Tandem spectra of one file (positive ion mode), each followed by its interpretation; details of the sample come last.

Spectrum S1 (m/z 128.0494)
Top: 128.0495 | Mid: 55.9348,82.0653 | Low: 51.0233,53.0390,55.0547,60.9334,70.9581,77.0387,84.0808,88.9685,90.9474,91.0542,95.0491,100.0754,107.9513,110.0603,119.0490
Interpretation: The ion is C9H6N+. This ion alone may not settle the call. Retention 2.3 min.

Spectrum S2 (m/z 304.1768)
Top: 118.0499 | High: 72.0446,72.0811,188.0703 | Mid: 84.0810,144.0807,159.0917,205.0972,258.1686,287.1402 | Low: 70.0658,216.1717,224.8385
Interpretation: Best ion formula, uncertain: C14H26NO6+. Retention 2.3 min.
Structure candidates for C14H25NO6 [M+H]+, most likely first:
- CC(C)(C)OC(=O)CN(CC(=O)O)CC(=O)OC(C)(C)C: 0.23
- other: 0.77
Peak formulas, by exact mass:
- 72.0446 C3H6NO+
- 72.0811 C4H10N+
- 84.0810 C5H10N+
- 118.0499 C4H8NO3+
- 144.0807 C10H10N+
- 188.0703 C11H10NO2+

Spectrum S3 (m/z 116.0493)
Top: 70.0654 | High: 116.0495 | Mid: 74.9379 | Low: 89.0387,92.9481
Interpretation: Best ion formula, uncertain: C8H6N+. Possibly formed in the source. Much of the strong signal is not assigned to this ion. Retention 2.3 min.

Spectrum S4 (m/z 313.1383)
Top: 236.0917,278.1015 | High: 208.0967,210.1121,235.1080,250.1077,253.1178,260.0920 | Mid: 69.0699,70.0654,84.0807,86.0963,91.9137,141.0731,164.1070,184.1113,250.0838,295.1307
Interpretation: Best ion formula, uncertain: C14H21N2O6+. Retention 2.4 min.
Peak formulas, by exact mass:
- 69.0699 C5H9+
- 70.0654 C4H8N+
- 84.0807 C5H10N+
- 86.0963 C5H12N+
- 164.1070 C10H14NO+
- 184.1113 C13H14N+
- 208.0967 C11H14NO3+
- 210.1121 C11H16NO3+
- 235.1080 C12H15N2O3+ (C2H6O3 lost)
- 236.0917 C12H14NO4+ (C2H7NO2 lost)
- 250.1077 C13H16NO4+ (CH5NO2 lost)
- 253.1178 C12H17N2O4+ (C2H4O2 lost)
- 260.0920 C14H14NO4+ (2 H2O + NH3 lost)
- 278.1015 C14H16NO5+ (H2O + NH3 lost)

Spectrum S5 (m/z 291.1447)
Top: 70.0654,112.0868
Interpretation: Best ion formula, uncertain: C14H19N4O3+. This scan alone may not settle the call. Retention 2.4 min.
Peak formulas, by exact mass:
- 70.0654 C4H8N+
- 112.0868 C5H10N3+

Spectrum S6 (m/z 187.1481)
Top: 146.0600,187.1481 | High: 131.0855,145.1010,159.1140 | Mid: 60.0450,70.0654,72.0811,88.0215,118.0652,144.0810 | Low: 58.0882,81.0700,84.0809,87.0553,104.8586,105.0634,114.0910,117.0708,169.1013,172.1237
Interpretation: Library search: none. No formula scored well. Mass differences fit C3H6 to 145.1010, C4H8 to 131.0855. By mass alone: 145.1010 C11H13+, 131.0855 C10H11+. Retention 2.4 min.

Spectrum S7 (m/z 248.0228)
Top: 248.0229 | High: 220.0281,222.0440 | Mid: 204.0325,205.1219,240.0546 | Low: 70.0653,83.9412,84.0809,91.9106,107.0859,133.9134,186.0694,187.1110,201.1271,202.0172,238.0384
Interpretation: Probably not a sample metabolite as such: calcium adduct ion, CaC10H10NO4+. Retention 2.4 min.

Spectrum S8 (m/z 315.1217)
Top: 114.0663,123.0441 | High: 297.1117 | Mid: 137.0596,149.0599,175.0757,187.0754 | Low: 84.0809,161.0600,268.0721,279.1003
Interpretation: Best ion formula, uncertain: C18H19O5+. This ion alone may not settle the call. Retention 2.4 min.
Peak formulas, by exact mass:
- 123.0441 C7H7O2+
- 137.0596 C8H9O2+
- 149.0599 C9H9O2+
- 161.0600 C10H9O2+
- 175.0757 C11H11O2+
- 187.0754 C12H11O2+
- 279.1003 C18H15O3+ (2 H2O lost)
- 297.1117 C18H17O4+ (H2O lost)

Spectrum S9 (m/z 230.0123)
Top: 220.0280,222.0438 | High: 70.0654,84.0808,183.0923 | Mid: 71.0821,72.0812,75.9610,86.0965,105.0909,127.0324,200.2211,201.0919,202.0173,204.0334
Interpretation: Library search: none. No formula scored well. Retention 2.4 min.

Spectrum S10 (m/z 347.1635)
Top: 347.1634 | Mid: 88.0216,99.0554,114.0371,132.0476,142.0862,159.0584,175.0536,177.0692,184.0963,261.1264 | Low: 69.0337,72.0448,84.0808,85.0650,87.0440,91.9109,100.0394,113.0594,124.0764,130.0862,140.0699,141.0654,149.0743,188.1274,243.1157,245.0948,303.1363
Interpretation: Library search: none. Ranked ion formulas (unconfirmed): C15H27N2O5S+ 0.53. Top candidate: [M+H]+ of C15H26N2O5S. If C15H27N2O5S+: fragments: 303.1363 C13H23N2O4S+, 261.1264 C11H21N2O3S+, 245.0948 C10H17N2O3S+, 243.1157 C11H19N2O2S+, 188.1274 C9H18NO3+, 184.0963 C9H14NO3+, 159.0584 C6H11N2OS+, 149.0743 C5H13N2OS+, 142.0862 C7H12NO2+, 141.0654 C6H9N2O2+, 140.0699 C7H10NO2+, 132.0476 C5H10NOS+, 130.0862 C6H12NO2+, 124.0764 C7H10NO+, 114.0371 C5H8NS+, 113.0594 C6H9O2+, 100.0394 C4H6NO2+, 99.0554 C4H7N2O+, 88.0216 C3H6NS+, 87.0440 C4H7O2+, 85.0650 C5H9O+, 84.0808 C5H10N+, 72.0448 C3H6NO+, 69.0337 C4H5O+. Retention 2.4 min.

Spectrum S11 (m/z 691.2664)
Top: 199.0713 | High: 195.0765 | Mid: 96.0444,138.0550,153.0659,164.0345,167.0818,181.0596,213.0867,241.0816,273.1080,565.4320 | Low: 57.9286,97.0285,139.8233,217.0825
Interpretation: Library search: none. Ranked ion formulas (unconfirmed): C28H43N4O16+ 0.24. By mass alone: 167.0818 C8H11N2O2+, 153.0659 C7H9N2O2+, 138.0550 C7H8NO2+, 96.0444 C5H6NO+. Retention 2.4 min.

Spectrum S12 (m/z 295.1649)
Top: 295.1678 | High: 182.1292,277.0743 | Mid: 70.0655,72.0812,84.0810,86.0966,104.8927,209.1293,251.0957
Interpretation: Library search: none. No formula scored well. By mass alone: 86.0966 C5H12N+, 84.0810 C5H10N+, 72.0812 C4H10N+, 70.0655 C4H8N+. Often a marker: 84.0810 (lysine or pipecolate immonium), 70.0655 (proline immonium); isomers are possible. Retention 2.4 min.

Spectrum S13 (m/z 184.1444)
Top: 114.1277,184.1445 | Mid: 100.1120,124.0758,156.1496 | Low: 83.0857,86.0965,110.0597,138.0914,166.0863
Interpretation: C9H18N3O+; most likely C9H17N3O as [M+H]+. No structure assigned. Likely class: Carboxylic acids and derivatives. Retention 2.4 min.
Structure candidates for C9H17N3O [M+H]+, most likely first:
- CCCCCC1C(=O)N=C(N)N1C (in silico): 0.16
- other: 0.84
Peak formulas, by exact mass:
- 83.0857 C6H11+
- 100.1120 C6H14N+ (C3H4N2O lost)
- 110.0597 C6H8NO+ (C3H10N2 lost)
- 114.1277 C7H16N+ (C2H2N2O lost)
- 124.0758 C7H10NO+ (C2H8N2 lost)
- 138.0914 C8H12NO+ (CH6N2 lost)
- 156.1496 C8H18N3+ (CO lost)
- 184.1445 C9H18N3O+ precursor

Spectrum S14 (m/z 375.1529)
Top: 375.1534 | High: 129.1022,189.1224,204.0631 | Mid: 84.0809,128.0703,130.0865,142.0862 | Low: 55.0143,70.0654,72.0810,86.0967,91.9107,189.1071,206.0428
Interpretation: Best ion formula, uncertain: C17H24N2NaO6+. This scan alone may not settle the call. Retention 2.4 min.
Peak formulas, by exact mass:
- 70.0654 C4H8N+
- 72.0810 C4H10N+
- 84.0809 C5H10N+
- 86.0967 C5H12N+
- 128.0703 C6H10NO2+
- 129.1022 C6H13N2O+
- 130.0865 C6H12NO2+
- 142.0862 C7H12NO2+
- 189.1224 C8H17N2O3+
- 204.0631 C9H11NNaO3+
- 206.0428 C8H9NNaO4+
- 375.1534 C17H24N2NaO6+ precursor

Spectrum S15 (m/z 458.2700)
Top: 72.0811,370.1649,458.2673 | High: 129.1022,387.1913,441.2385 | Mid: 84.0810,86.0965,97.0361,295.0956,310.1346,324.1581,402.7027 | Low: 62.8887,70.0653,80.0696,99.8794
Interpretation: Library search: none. No formula scored well. By mass alone: 129.1022 C6H13N2O+, 86.0965 C5H12N+, 84.0810 C5H10N+, 72.0811 C4H10N+. Retention 2.4 min.

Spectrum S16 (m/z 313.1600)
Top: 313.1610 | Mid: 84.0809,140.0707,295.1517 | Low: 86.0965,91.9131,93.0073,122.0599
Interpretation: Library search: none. No formula scored well. By mass alone: 140.0707 C7H10NO2+, 86.0965 C5H12N+, 84.0809 C5H10N+. Often a marker: 86.0965 (leucine or isoleucine immonium), 84.0809 (lysine or pipecolate immonium); isomers are possible. Retention 2.5 min.

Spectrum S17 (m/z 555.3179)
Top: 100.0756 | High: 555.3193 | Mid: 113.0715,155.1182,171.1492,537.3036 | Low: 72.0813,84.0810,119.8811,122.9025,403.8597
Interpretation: C30H43N4O6+; most likely C30H42N4O6 as [M+H]+. No structure assigned. This scan alone may not settle the call. Retention 2.5 min.
Peak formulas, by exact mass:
- 72.0813 C4H10N+
- 84.0810 C5H10N+
- 100.0756 C5H10NO+
- 113.0715 C5H9N2O+
- 155.1182 C8H15N2O+
- 171.1492 C9H19N2O+
- 555.3193 C30H43N4O6+ precursor

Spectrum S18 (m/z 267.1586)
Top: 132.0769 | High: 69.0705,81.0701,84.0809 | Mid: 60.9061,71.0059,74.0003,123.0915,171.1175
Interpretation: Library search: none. No formula scored well. By mass alone: 123.0915 C7H11N2+, 84.0809 C5H10N+, 81.0701 C6H9+, 69.0705 C5H9+. Often a marker: 84.0809 (lysine or pipecolate immonium); isomers are possible. Retention 2.5 min.

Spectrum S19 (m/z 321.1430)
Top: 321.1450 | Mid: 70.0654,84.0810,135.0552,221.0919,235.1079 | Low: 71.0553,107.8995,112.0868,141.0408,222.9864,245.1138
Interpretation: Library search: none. Ranked ion formulas (unconfirmed): C16H21N2O5+ 0.15. By mass alone: 112.0868 C5H10N3+, 84.0810 C5H10N+, 70.0654 C4H8N+. Often a marker: 84.0810 (lysine or pipecolate immonium), 70.0654 (proline immonium); isomers are possible. Retention 2.5 min.

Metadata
Organism: Mus musculus
Mass spectrometer: Q Exactive
Social defeat: SD
Strain: C57BL/6N
Setting: chronic disruption of rhythms
Method: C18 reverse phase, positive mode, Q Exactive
Latitude and longitude as deposited: 40.10 N, 107.25 W
Material: feces
Time: day 48
Treatment: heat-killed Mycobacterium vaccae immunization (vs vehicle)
Study: ONR Primary - Stool
Accession: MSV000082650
